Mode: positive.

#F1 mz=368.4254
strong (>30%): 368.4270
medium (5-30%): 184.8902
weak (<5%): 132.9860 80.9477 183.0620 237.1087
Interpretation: Tentative composition C25H54N+. RT 10.1 min.

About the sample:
Source: Homo sapiens
Acquired on: maXis
Preparation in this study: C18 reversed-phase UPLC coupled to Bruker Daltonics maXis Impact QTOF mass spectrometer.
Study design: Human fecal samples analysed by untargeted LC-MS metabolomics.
Sample metadata: method: C18 reversed-phase UPLC, Bruker maXis Impact QTOF; material: feces
Project: ONR - Human- QTOF
